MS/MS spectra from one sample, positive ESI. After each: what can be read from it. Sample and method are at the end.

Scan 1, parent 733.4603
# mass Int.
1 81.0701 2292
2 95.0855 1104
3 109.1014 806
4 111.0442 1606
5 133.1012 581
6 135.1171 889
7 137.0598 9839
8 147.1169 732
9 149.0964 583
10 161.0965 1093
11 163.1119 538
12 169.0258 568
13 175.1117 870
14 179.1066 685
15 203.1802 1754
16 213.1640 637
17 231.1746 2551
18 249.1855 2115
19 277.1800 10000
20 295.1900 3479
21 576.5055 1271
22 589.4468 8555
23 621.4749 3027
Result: By mass alone: 163.1119 C11H15O+, 149.0964 C10H13O+, 147.1169 C11H15+, 135.1171 C10H15+, 133.1012 C10H13+, 111.0442 C6H7O2+, 109.1014 C8H13+, 95.0855 C7H11+, 81.0701 C6H9+. No formula scored well. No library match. It comes off at 338 s.

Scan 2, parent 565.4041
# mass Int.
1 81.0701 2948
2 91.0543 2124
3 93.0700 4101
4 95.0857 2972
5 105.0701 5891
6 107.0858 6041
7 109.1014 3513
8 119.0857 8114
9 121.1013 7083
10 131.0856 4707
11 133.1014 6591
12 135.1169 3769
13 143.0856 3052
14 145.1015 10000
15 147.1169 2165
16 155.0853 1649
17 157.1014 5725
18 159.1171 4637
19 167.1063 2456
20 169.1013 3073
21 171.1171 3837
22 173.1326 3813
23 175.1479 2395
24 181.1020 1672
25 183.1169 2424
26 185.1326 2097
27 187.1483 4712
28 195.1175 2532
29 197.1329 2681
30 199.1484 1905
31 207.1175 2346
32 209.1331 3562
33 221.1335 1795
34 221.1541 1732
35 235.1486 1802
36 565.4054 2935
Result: Tentatively CC(C#CC1=C(C)CC(O)CC1(C)C)=CC=CC(C)=CC=CC=C(C)C=CC=C(C)C#CC1C(C)=CC(O)CC1(C)C or a related isomer (C40H52O2, [M+H]+). Likely class: Prenol lipids. (p = 0.51). It comes off at 339 s.
Annotated peaks: 565.4054 = C40H53O2+ (precursor) | 235.1486 = C18H19+ | 221.1541 = C14H21O2+ | 221.1335 = C17H17+ | 209.1331 = C16H17+ | 207.1175 = C16H15+ | 199.1484 = C15H19+ | 197.1329 = C15H17+ | 195.1175 = C15H15+ | 187.1483 = C14H19+ | 185.1326 = C14H17+ | 183.1169 = C14H15+ | 181.1020 = C14H13+ | 175.1479 = C13H19+ | 173.1326 = C13H17+ | 171.1171 = C13H15+ | 169.1013 = C13H13+ | 167.1063 = C10H15O2+ | 159.1171 = C12H15+ | 157.1014 = C12H13+ | 155.0853 = C12H11+ | 147.1169 = C11H15+ | 145.1015 = C11H13+ | 143.0856 = C11H11+ | 135.1169 = C10H15+ | 133.1014 = C10H13+ | 131.0856 = C10H11+ | 121.1013 = C9H13+ | 119.0857 = C9H11+ | 109.1014 = C8H13+ | 107.0858 = C8H11+ | 105.0701 = C8H9+ | 95.0857 = C7H11+ | 93.0700 = C7H9+ | 91.0543 = C7H7+ | 81.0701 = C6H9+
Candidates, with the chance of each: violaxanthin, CC(C=CC=C(C)C=CC12OC1(C)CC(O)CC2(C)C)=CC=CC=C(C)C=CC=C(C)C=CC12OC1(C)CC(O)CC2(C)C as [M+H-2H2O]+: 0.05 | CC(C#CC1=C(C)CC(O)CC1(C)C)=CC=CC(C)=CC=CC=C(C)C=CC=C(C)C#CC1C(C)=CC(O)CC1(C)C as [M+H]+: 0.05 | something else: 0.90

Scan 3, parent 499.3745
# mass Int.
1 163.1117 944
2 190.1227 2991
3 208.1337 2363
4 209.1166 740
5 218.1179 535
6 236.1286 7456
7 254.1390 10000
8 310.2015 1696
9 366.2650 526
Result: Ion formula probably C27H51N2O6+. (p = 0.61). It comes off at 340 s.
Annotated peaks: 366.2650 = C21H36NO4+ | 310.2015 = C17H28NO4+ | 254.1390 = C13H20NO4+ | 236.1286 = C13H18NO3+ | 218.1179 = C13H16NO2+ | 209.1166 = C12H17O3+ | 208.1337 = C12H18NO2+ | 190.1227 = C12H16NO+ | 163.1117 = C11H15O+

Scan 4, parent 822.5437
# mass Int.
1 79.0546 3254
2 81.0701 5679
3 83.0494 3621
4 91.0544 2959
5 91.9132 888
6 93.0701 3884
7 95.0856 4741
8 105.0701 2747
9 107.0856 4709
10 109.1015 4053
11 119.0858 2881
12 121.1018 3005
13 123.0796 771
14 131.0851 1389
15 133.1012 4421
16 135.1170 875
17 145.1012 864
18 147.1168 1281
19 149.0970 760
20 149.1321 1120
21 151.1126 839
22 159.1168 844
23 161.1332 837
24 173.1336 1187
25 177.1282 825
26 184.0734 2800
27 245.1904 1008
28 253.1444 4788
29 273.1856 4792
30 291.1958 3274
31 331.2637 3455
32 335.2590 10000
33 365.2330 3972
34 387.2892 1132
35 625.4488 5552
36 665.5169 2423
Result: By mass alone: 161.1332 C12H17+, 159.1168 C12H15+, 149.1321 C11H17+, 147.1168 C11H15+, 145.1012 C11H13+, 135.1170 C10H15+, 133.1012 C10H13+, 131.0851 C10H11+, 121.1018 C9H13+, 119.0858 C9H11+, 109.1015 C8H13+, 107.0856 C8H11+, 105.0701 C8H9+, 95.0856 C7H11+, 93.0701 C7H9+, 91.0544 C7H7+, 83.0494 C5H7O+, 81.0701 C6H9+, 79.0546 C6H7+. Commonly read as 91.0544 (benzyl or tropylium), though other structures fit. No formula scored well. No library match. It comes off at 341 s.

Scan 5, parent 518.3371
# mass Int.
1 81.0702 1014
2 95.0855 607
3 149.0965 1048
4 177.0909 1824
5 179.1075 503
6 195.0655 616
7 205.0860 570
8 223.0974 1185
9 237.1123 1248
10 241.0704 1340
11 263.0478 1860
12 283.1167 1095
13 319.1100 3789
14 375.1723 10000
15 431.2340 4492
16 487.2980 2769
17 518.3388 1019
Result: By mass alone: 149.0965 C10H13O+, 95.0855 C7H11+, 81.0702 C6H9+. No formula scored well. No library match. It comes off at 342 s.

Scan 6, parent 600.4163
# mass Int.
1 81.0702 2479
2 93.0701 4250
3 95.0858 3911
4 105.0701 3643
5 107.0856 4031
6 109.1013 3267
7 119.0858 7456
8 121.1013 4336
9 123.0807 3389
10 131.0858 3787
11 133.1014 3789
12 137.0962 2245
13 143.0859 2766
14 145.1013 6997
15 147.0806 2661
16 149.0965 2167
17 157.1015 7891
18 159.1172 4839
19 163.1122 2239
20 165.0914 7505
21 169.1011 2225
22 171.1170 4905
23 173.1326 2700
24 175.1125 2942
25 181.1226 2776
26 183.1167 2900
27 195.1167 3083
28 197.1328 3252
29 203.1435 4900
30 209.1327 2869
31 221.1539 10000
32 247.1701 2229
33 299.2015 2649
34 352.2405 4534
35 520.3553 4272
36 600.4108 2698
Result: The ion is C40H55O4+. Likely class: Prenol lipids. What was isolated is the M+1 isotope of that ion. (p = 0.94). It comes off at 343 s.

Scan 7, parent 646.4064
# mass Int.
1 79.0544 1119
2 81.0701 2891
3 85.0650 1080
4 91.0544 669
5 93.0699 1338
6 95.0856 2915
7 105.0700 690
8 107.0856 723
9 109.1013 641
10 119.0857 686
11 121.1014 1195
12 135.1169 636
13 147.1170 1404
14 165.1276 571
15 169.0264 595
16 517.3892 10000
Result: By mass alone: 165.1276 C11H17O+, 147.1170 C11H15+, 135.1169 C10H15+, 121.1014 C9H13+, 119.0857 C9H11+, 109.1013 C8H13+, 107.0856 C8H11+, 105.0700 C8H9+, 95.0856 C7H11+, 93.0699 C7H9+, 91.0544 C7H7+, 85.0650 C5H9O+, 81.0701 C6H9+, 79.0544 C6H7+. Tentative formulas, best first: C35H56N3O8+ (score 0.21, explains 96%). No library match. It comes off at 344 s.

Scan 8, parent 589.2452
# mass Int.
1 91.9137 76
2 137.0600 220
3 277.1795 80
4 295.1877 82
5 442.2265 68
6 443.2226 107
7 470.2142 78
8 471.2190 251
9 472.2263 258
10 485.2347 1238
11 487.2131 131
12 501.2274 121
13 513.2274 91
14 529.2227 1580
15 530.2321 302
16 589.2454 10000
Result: Ion formula probably C35H33N4O5+. (p = 0.54). It comes off at 345 s.
Annotated peaks: 589.2454 = C35H33N4O5+ (precursor) | 529.2227 = C33H29N4O3+ loss of C2H4O2 | 513.2274 = C33H29N4O2+ loss of C2H4O3 | 501.2274 = C32H29N4O2+ loss of C3H4O3 | 487.2131 = C31H27N4O2+ | 442.2265 = C31H28N3+ | 137.0600 = C8H9O2+
Candidates for C35H32N4O5 [M+H]+, with the chance of each: C=CC1=C(C)c2cc3[nH]c(c(C=CC(=O)O)c3C)c3c4nc(cc5[nH]c(cc1n2)c(C)c5CC)C(C)=C4C(=O)C3C(=O)OC: 0.27 | something else: 0.73

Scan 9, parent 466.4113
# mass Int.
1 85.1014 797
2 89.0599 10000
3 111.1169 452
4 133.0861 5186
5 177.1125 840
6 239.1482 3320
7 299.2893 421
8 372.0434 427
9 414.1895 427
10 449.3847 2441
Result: Tentatively CCCCCCCCCCCCCCCOCCOCCOCCOCCOCCO or a related isomer (C25H52O6, [M+NH4]+). Likely class: Organooxygen compounds. (p = 0.52). It comes off at 349 s.
Annotated peaks: 449.3847 = C25H53O6+ loss of NH3 | 239.1482 = C10H23O6+ | 111.1169 = C8H15+ | 85.1014 = C6H13+
Candidates for C25H52O6 [M+NH4]+, with the chance of each: CCCCCCCCCCCCCCCOCCOCCOCCOCCOCCO: 0.52 | something else: 0.48

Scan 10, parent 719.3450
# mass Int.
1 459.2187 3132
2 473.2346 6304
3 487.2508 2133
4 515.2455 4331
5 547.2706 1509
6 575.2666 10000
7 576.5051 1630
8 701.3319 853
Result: Tentative formulas, best first: C42H47N4O7+ (score 0.24, explains 84%). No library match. It comes off at 350 s.

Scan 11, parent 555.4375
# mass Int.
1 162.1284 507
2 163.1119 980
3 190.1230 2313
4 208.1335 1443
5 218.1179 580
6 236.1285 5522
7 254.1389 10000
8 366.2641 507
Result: Ion formula probably C31H59N2O6+. (p = 0.57). It comes off at 353 s.
Annotated peaks: 366.2641 = C21H36NO4+ | 254.1389 = C13H20NO4+ | 236.1285 = C13H18NO3+ | 218.1179 = C13H16NO2+ | 208.1335 = C12H18NO2+ | 190.1230 = C12H16NO+ | 163.1119 = C11H15O+ | 162.1284 = C11H16N+

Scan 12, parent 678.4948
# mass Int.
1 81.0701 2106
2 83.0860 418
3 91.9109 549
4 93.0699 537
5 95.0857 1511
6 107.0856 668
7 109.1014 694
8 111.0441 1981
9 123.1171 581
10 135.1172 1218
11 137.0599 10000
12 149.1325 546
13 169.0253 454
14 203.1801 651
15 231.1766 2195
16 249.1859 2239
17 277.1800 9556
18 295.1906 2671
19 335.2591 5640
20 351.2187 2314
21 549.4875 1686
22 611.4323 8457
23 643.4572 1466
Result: Ion formula probably C39H68NO8+. (p = 0.84). It comes off at 354 s.
Annotated peaks: 643.4572 = C39H63O7+ loss of H2O + NH3 | 611.4323 = C38H59O6+ loss of CH9NO2 | 549.4875 = C35H65O4+ | 351.2187 = C23H29NO2+• | 335.2591 = C21H35O3+ | 295.1906 = C17H27O4+ | 277.1800 = C17H25O3+ | 249.1859 = C16H25O2+ | 203.1801 = C15H23+ | 149.1325 = C11H17+ | 137.0599 = C8H9O2+ | 135.1172 = C10H15+ | 123.1171 = C9H15+ | 111.0441 = C6H7O2+ | 109.1014 = C8H13+ | 107.0856 = C8H11+ | 95.0857 = C7H11+ | 93.0699 = C7H9+ | 83.0860 = C6H11+ | 81.0701 = C6H9+

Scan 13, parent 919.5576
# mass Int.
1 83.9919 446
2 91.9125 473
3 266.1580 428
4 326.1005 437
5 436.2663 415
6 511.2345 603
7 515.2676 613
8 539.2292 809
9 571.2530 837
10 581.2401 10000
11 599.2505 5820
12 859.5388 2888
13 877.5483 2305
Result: Ion formula probably C55H75N4O8+. (p = 0.63). It comes off at 356 s.
Annotated peaks: 877.5483 = C53H73N4O7+ loss of C2H2O | 859.5388 = C53H71N4O6+ loss of C2H4O2 | 599.2505 = C33H35N4O7+ | 581.2401 = C33H33N4O6+ | 539.2292 = C31H31N4O5+ | 436.2663 = C19H38N3O8+

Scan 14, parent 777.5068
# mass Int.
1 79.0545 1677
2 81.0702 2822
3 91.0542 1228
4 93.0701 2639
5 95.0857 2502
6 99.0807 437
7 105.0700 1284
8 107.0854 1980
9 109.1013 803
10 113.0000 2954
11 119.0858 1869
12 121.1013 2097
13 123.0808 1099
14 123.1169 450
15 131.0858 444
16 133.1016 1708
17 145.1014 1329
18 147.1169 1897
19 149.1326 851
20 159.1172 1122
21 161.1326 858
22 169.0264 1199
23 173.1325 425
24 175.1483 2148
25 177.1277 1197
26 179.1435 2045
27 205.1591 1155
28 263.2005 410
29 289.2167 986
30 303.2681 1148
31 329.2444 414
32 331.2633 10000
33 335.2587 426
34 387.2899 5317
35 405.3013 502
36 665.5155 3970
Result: By mass alone: 161.1326 C12H17+, 159.1172 C12H15+, 149.1326 C11H17+, 147.1169 C11H15+, 145.1014 C11H13+, 133.1016 C10H13+, 123.0808 C8H11O+, 121.1013 C9H13+, 119.0858 C9H11+, 109.1013 C8H13+, 107.0854 C8H11+, 105.0700 C8H9+, 95.0857 C7H11+, 93.0701 C7H9+, 91.0542 C7H7+, 81.0702 C6H9+, 79.0545 C6H7+. No formula scored well. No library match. It comes off at 357 s.

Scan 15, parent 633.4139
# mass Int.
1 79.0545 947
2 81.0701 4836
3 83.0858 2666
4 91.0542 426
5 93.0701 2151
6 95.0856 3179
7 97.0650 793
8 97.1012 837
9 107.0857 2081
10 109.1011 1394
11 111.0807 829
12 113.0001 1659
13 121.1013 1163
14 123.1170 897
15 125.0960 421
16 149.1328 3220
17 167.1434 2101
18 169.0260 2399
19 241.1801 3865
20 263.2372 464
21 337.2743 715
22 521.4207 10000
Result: Tentatively the lipid PA 30:2;O (C33H61O9P, [M+H]+). (p = 0.66). It comes off at 357 s.
Annotated peaks: 521.4207 = C32H57O5+ | 337.2743 = C21H37O3+ | 263.2372 = C18H31O+ | 241.1801 = C14H25O3+ | 169.0260 = C4H10O5P+ | 167.1434 = C11H19O+ | 149.1328 = C11H17+ | 125.0960 = C8H13O+ | 123.1170 = C9H15+ | 121.1013 = C9H13+ | 113.0001 = CH6O4P+ | 111.0807 = C7H11O+ | 109.1011 = C8H13+ | 107.0857 = C8H11+ | 97.1012 = C7H13+ | 97.0650 = C6H9O+ | 95.0856 = C7H11+ | 93.0701 = C7H9+ | 91.0542 = C7H7+ | 83.0858 = C6H11+ | 81.0701 = C6H9+ | 79.0545 = C6H7+

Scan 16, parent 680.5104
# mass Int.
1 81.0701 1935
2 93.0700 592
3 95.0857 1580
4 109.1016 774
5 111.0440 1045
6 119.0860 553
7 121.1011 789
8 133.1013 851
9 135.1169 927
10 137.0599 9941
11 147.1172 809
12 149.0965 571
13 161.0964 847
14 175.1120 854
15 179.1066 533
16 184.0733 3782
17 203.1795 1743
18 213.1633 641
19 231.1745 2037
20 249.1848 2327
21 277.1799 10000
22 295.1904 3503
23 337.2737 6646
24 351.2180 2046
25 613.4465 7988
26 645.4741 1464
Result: Losses from the precursor: H2O + NH3 to 645.4741. Tentative formulas, best first: C39H70NO8+ (score 0.86, explains 100%). Top candidate: [M+H]+ of C39H69NO8. Under C39H70NO8+: fragment formulas: 645.4741 C39H65O7+, 613.4465 C38H61O6+, 351.2180 C20H31O5+, 337.2737 C21H37O3+, 295.1904 C17H27O4+, 277.1799 C17H25O3+, 249.1848 C16H25O2+, 231.1745 C16H23O+, 213.1633 C16H21+, 203.1795 C15H23+, 179.1066 C11H15O2+, 175.1120 C12H15O+, 161.0964 C11H13O+, 149.0965 C10H13O+, 147.1172 C11H15+, 137.0599 C8H9O2+, 135.1169 C10H15+, 133.1013 C10H13+, 121.1011 C9H13+, 119.0860 C9H11+, 111.0440 C6H7O2+, 109.1016 C8H13+, 95.0857 C7H11+, 93.0700 C7H9+, 81.0701 C6H9+. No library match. It comes off at 361 s.

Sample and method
Sample origin: Cucumis melo
Acquired on: Q Exactive
Study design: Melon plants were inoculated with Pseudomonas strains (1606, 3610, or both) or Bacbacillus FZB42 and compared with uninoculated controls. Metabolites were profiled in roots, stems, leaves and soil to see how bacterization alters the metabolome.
Treatment: Pseudomonas 1606 and 3610 together
Material: leaf 3
Study: bacterized plants
